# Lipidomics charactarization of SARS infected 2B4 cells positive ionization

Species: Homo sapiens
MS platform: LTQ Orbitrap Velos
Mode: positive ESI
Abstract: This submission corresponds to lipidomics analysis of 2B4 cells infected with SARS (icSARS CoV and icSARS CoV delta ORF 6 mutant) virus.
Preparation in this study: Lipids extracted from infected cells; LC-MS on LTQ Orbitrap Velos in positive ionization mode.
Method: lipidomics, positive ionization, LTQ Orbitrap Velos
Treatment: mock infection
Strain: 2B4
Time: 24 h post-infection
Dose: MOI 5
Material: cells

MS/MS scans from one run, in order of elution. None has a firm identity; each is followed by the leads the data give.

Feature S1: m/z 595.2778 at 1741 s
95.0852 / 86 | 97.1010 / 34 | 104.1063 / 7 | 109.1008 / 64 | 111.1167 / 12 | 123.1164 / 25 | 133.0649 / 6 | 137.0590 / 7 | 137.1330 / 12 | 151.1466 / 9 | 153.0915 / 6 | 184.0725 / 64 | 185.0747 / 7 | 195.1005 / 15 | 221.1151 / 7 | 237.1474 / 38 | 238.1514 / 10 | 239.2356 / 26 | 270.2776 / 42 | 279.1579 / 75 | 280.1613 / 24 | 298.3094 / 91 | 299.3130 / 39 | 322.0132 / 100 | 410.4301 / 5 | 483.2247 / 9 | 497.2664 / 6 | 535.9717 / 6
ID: Small ions: 123.1164 C9H15+, 111.1167 C8H15+, 109.1008 C8H13+, 104.1063 C5H14NO+, 97.1010 C7H13+, 95.0852 C7H11+. No confident formula. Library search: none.

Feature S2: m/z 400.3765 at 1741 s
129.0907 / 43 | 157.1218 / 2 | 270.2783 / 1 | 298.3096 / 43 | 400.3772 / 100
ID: Best ion formula, uncertain: C24H50NO3+.
Peak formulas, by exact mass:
- 400.3772 C24H50NO3+ precursor
- 298.3096 C19H40NO+
- 129.0907 C7H13O2+

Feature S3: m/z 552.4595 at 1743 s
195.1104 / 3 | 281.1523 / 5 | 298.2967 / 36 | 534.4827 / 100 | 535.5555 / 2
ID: Best ion formula, uncertain: C33H62NO5+. This scan alone may not settle the call.

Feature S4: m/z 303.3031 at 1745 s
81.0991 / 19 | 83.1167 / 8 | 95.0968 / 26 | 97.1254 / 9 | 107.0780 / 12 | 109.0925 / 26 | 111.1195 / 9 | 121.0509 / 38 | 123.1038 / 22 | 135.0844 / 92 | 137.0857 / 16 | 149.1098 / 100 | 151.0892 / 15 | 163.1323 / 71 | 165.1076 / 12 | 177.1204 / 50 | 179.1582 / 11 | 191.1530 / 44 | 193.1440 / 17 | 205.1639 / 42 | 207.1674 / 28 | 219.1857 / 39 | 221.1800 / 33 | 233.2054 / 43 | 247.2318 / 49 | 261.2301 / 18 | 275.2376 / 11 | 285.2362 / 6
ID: Ion formula C22H39+; adduct and structure open. This scan alone may not settle the call. Some main peaks are unassigned, so the spectrum may be mixed.

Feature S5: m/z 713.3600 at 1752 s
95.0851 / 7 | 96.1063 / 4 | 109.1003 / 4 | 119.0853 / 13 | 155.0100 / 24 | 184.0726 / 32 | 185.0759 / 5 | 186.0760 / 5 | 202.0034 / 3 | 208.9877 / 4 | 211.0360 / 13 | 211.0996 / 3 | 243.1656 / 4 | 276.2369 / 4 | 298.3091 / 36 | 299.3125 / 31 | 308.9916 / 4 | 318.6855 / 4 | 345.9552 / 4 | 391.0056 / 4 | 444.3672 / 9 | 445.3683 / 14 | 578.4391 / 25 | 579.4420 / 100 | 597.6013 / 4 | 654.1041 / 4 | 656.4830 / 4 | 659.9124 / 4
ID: Small ions: 119.0853 C9H11+, 95.0851 C7H11+. No confident formula. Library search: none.

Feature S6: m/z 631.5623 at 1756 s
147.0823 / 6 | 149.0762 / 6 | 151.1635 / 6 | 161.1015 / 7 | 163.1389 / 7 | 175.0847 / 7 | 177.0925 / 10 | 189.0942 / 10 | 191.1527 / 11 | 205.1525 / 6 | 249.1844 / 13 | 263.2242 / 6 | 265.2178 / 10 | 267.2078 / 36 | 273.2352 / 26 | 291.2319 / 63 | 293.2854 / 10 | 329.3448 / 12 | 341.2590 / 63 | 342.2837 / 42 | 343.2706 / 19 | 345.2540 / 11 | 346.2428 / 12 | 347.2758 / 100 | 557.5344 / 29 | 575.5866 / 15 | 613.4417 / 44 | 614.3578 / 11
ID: Ion formula C41H75O4+; adduct and structure open. This scan alone may not settle the call.

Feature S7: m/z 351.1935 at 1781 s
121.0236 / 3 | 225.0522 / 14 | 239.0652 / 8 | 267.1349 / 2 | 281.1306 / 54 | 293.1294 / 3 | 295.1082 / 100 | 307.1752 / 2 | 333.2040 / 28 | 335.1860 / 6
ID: Ion formula C23H27O3+; adduct and structure open. This scan alone may not settle the call. Some main peaks are unassigned, so the spectrum may be mixed.

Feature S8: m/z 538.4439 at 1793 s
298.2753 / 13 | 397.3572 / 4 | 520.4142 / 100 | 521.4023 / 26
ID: Best ion formula, uncertain: C32H60NO5+. This scan alone may not settle the call.

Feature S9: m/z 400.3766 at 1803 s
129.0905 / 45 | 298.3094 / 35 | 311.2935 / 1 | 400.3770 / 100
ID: Best ion formula, uncertain: C24H50NO3+.
Peak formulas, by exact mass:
- 400.3770 C24H50NO3+ precursor
- 298.3094 C19H40NO+
- 129.0905 C7H13O2+

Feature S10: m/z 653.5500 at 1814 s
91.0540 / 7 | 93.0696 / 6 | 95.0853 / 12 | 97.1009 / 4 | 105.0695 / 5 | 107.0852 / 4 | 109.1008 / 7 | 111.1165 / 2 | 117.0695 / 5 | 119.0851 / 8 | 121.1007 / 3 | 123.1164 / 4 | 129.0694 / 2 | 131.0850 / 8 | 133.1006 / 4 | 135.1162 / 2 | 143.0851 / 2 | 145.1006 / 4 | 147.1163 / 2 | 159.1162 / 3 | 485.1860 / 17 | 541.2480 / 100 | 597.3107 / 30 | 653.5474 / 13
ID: Small ions: 131.0850 C10H11+, 119.0851 C9H11+, 117.0695 C9H9+, 109.1008 C8H13+, 105.0695 C8H9+, 95.0853 C7H11+, 93.0696 C7H9+, 91.0540 C7H7+. No confident formula. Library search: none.

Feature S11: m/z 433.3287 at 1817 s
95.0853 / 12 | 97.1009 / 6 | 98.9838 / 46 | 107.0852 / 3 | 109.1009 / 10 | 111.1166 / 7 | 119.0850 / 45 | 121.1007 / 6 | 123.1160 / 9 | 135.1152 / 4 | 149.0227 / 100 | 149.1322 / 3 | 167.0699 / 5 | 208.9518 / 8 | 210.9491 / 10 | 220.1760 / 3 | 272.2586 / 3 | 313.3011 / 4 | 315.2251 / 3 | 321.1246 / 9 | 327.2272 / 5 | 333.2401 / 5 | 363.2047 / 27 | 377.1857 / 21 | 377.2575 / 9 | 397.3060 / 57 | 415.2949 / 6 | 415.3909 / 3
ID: Best ion formula, uncertain: C27H45O4+. This scan alone may not settle the call.
Peak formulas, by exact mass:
- 333.2401 C21H33O3+
- 167.0699 C9H11O3+
- 149.0227 C8H5O3+
- 123.1160 C9H15+
- 121.1007 C9H13+
- 119.0850 C9H11+
- 111.1166 C8H15+
- 109.1009 C8H13+
- 97.1009 C7H13+
- 95.0853 C7H11+

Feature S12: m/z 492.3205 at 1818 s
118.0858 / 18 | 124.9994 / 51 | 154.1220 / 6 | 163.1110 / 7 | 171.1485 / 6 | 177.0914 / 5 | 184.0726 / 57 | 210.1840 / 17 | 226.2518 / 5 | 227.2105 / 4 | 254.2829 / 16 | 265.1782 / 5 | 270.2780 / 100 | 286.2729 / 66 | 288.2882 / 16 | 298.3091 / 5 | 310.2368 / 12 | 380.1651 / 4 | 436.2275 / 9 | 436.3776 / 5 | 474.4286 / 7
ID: Small ions: 171.1485 C9H19N2O+, 163.1110 C11H15O+, 154.1220 C9H16NO+, 118.0858 C5H12NO2+. Ranked ion formulas (unconfirmed): C28H47NO4P+ (score 0.16, explains 84%). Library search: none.

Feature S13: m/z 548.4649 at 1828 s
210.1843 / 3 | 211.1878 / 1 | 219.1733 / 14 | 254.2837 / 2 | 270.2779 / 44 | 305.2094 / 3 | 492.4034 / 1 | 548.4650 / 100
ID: Best ion formula, uncertain: C34H62NO4+. This scan alone may not settle the call.
Peak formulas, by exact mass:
- 548.4650 C34H62NO4+ precursor
- 305.2094 C19H29O3+
- 270.2779 C17H36NO+
- 219.1733 C15H23O+
- 210.1843 C13H24NO+

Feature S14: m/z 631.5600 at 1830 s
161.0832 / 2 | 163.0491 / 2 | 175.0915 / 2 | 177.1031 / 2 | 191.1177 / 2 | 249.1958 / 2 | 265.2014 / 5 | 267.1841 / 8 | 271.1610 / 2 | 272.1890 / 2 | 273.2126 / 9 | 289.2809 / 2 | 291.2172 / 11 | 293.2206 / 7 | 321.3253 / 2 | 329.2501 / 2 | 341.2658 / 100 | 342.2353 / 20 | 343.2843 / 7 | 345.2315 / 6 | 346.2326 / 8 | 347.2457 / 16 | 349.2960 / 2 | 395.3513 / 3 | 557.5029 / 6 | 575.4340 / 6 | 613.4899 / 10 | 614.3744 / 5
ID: Likely formula C41H76O5 ([M+H-H2O]+, ion C41H75O4+). This scan alone may not settle the call.
Peak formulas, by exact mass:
- 343.2843 C20H39O4+
- 341.2658 C20H37O4+

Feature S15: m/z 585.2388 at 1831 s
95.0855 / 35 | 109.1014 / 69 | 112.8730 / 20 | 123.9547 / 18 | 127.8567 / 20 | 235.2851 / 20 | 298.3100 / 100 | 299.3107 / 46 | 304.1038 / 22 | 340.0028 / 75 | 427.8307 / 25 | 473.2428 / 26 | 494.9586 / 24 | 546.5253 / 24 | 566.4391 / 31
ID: Small ions: 109.1014 C8H13+, 95.0855 C7H11+. No confident formula. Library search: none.

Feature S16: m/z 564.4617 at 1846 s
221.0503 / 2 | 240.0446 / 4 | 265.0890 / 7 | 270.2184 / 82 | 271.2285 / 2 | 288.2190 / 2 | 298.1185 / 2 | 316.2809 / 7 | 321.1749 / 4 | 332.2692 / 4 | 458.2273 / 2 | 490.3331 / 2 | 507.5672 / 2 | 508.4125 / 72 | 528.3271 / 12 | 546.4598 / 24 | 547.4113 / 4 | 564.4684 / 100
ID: Ranked ion formulas (unconfirmed): C34H62NO5+ (score 0.09, explains 46%). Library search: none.

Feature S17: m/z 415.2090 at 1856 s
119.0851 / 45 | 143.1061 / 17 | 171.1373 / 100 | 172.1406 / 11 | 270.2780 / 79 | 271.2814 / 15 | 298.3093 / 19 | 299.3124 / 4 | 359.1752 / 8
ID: Best ion formula, uncertain: C24H31O6+. This scan alone may not settle the call.
Possible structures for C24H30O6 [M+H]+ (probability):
- Dimethyldibenzylidene sorbitol, Cc1ccc(C2OC3COC(c4ccc(C)c(C)c4)OC3C(C(O)CO)O2)cc1C, p=0.11
- CCc1ccc(C2OC3COC(c4ccc(CC)cc4)OC3C(C(O)CO)O2)cc1, p=0.06
- something else, p=0.83
Peak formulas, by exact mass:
- 171.1373 C10H19O2+
- 143.1061 C8H15O2+
- 119.0851 C9H11+

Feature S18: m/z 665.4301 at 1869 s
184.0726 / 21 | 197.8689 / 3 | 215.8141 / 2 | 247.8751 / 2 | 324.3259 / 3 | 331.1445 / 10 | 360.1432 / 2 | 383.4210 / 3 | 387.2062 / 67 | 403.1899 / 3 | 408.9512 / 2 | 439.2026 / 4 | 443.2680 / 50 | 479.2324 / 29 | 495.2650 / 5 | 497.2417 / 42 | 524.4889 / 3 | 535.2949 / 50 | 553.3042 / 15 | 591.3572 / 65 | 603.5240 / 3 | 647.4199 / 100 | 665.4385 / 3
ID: Precursor loses H2O to 647.4199. Ranked ion formulas (unconfirmed): C31H61N4O11+ (score 0.22, explains 92%). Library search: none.

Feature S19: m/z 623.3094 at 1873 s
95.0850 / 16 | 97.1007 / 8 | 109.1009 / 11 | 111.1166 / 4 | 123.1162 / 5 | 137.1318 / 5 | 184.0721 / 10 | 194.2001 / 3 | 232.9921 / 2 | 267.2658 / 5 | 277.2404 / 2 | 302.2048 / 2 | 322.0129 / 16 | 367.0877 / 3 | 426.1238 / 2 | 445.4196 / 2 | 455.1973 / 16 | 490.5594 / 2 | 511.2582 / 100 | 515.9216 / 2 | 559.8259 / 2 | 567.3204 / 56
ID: Small ions: 123.1162 C9H15+, 109.1009 C8H13+, 97.1007 C7H13+, 95.0850 C7H11+. No confident formula. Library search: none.
